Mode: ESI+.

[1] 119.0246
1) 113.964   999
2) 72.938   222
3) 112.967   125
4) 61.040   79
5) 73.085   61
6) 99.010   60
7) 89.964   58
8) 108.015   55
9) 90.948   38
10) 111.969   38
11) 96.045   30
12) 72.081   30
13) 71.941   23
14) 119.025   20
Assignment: Likely inorganic or metal-containing ion. tR 557 s.

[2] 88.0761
1) 88.076   999 C4H10NO+ precursor
2) 70.066   421 C4H8N+ (H2O lost)
3) 71.061   65
4) 71.050   34 C4H7O+ (NH3 lost)
5) 57.045   27
6) 58.066   15
7) 60.081   11
8) 59.074   9
9) 54.078   9
10) 55.989   9
Assignment: Likely formula C4H9NO ([M+H]+, ion C4H10NO+). tR 557 s.
Possible structures for C4H9NO [M+H]+ (probability): 2-methylazetidin-2-ol, CC1(O)CCN1: 0.07 | 3-aminobut-3-en-2-ol, C=C(N)C(C)O: 0.05 | 1-imino-2-methylpropan-2-ol, CC(C)(O)C=N: 0.03 | something else: 0.85

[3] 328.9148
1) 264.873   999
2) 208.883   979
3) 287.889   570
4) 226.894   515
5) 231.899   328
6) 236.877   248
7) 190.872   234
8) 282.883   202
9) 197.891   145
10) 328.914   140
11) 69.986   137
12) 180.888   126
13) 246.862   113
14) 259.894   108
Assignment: Likely inorganic or metal-containing ion. tR 558 s.

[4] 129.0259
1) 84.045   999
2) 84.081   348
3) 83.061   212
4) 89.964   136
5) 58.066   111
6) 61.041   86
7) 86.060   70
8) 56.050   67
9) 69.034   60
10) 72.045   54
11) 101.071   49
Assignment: Small ions: 84.045 C4H6NO+, 69.034 C4H5O+, 56.050 C3H6N+. Often a marker: 84.045 (glutamate or glutamine fragment); isomers are possible. tR 558 s.

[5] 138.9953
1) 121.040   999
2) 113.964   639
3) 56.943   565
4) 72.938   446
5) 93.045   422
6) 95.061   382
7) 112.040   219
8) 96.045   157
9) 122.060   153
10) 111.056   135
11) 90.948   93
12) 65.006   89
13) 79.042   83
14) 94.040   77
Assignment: No confident match or formula. tR 560 s.

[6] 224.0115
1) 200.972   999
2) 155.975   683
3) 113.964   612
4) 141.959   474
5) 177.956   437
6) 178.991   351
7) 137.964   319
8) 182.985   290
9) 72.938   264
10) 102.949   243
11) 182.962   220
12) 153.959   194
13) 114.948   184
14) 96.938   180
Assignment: Likely inorganic or metal-containing ion. tR 560 s.

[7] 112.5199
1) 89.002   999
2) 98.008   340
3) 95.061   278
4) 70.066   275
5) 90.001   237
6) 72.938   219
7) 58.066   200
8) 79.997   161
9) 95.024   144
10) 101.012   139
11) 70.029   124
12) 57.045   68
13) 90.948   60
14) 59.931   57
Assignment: No confident match or formula. tR 560 s.

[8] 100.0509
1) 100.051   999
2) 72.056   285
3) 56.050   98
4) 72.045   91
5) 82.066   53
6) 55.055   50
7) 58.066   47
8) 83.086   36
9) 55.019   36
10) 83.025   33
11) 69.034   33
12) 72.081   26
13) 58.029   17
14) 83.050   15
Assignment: Ion formula probably C3H6N3O+. tR 560 s.

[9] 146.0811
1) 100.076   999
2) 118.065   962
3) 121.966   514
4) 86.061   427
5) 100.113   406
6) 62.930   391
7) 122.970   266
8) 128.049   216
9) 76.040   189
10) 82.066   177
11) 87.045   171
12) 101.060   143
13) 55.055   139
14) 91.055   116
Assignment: Likely formula C6H11NO3 ([M+H]+, ion C6H12NO3+). tR 561 s.

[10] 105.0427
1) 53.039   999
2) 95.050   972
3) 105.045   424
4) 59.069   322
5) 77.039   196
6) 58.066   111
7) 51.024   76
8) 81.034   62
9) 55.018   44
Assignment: Small ions: 53.039 C4H5+, 51.024 C4H3+. tR 561 s.

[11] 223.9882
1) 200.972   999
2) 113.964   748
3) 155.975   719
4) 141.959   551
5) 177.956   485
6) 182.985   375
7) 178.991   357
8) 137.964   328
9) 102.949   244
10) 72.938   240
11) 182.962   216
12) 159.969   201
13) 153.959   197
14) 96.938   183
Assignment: Likely inorganic or metal-containing ion. tR 561 s.

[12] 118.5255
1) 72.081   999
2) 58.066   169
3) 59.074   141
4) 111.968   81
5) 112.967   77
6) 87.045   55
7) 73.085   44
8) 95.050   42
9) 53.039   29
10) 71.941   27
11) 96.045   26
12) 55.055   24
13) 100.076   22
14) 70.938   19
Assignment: Unknown. tR 561 s.

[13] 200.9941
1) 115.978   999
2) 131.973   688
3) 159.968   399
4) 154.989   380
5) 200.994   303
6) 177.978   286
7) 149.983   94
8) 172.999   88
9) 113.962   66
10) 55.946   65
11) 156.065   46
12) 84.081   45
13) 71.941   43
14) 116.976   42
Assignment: Likely inorganic or metal-containing ion. tR 561 s.

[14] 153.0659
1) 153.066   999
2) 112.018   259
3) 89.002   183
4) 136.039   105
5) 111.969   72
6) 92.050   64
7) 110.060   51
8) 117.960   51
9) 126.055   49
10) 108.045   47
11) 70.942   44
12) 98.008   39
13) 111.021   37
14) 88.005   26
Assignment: Likely formula C7H8N2O2 ([M+H]+, ion C7H9N2O2+). tR 562 s.

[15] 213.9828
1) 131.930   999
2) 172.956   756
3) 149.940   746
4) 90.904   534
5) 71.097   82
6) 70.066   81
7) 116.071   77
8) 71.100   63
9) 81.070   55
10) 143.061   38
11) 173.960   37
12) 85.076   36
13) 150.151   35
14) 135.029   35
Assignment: Likely inorganic or metal-containing ion. tR 562 s.

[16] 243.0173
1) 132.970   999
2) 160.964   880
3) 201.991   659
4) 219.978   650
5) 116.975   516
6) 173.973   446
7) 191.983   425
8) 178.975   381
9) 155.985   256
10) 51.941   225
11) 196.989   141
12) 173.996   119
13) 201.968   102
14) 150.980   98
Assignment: Likely inorganic or metal-containing ion. tR 562 s.

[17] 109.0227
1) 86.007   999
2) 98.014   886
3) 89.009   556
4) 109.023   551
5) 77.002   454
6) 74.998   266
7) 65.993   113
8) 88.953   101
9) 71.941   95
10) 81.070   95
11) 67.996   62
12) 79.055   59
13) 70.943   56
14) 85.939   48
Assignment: No confident match or formula. tR 563 s.

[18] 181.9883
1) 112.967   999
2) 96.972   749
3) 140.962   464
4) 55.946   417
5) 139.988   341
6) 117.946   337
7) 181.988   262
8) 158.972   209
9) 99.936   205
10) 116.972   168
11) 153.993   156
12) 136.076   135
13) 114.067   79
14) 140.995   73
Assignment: Likely inorganic or metal-containing ion. tR 564 s.

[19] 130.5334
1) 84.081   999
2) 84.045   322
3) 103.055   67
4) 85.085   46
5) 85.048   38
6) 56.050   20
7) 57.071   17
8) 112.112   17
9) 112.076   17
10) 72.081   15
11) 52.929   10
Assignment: No annotation. tR 564 s.

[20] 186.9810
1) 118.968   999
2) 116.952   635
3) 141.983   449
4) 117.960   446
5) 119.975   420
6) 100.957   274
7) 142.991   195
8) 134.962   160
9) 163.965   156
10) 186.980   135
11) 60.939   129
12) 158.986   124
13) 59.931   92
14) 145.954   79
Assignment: Likely inorganic or metal-containing ion. tR 565 s.

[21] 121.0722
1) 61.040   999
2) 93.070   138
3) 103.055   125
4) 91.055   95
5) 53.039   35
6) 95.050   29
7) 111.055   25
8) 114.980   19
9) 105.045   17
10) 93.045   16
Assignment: Ion formula probably C2H9N4O2+. tR 565 s.

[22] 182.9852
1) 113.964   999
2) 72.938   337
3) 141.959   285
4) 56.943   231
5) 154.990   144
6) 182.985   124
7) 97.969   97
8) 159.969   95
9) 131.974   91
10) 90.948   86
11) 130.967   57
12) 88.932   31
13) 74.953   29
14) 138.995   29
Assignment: Likely inorganic or metal-containing ion. tR 568 s.

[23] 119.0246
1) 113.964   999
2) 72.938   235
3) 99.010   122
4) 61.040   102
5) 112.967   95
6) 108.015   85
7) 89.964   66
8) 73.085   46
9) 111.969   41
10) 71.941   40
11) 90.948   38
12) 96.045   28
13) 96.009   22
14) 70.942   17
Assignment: Likely inorganic or metal-containing ion. tR 568 s.

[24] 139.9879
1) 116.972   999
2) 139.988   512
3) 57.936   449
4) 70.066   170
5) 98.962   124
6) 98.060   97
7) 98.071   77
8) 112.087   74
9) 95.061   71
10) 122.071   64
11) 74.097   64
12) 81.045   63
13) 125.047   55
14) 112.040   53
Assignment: Not annotated. tR 568 s.

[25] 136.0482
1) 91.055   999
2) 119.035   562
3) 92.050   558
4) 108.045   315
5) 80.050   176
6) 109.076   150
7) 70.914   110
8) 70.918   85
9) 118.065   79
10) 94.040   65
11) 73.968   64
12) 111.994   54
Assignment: Composition C4H7N3NaO+; not identified further. This ion alone may not settle the call. tR 568 s.

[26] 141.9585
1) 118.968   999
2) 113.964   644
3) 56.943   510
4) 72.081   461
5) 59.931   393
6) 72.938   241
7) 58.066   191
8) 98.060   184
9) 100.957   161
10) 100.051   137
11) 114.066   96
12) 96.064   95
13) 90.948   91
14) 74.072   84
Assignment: Likely inorganic or metal-containing ion. tR 568 s.

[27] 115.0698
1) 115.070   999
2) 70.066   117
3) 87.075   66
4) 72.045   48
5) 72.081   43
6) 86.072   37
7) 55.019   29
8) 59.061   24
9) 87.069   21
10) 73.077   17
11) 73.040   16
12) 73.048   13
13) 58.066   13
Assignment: Ion formula probably C4H8N3O+. The selected precursor is its M+1 isotope peak. tR 569 s.

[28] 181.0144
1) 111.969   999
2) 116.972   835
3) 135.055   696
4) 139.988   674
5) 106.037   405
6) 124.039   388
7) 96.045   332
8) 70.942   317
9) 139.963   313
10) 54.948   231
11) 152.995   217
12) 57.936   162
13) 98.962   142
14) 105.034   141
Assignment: Likely inorganic or metal-containing ion. tR 569 s.

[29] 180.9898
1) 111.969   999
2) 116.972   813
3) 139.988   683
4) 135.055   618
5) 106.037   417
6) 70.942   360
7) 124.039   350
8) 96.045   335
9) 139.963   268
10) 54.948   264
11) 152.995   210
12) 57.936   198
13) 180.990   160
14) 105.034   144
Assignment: Likely inorganic or metal-containing ion. tR 570 s.

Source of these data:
Instrument: Q Exactive Plus
Material: carnitine standard
Run type: standard
Method: positive mode, Q Exactive Plus
Project: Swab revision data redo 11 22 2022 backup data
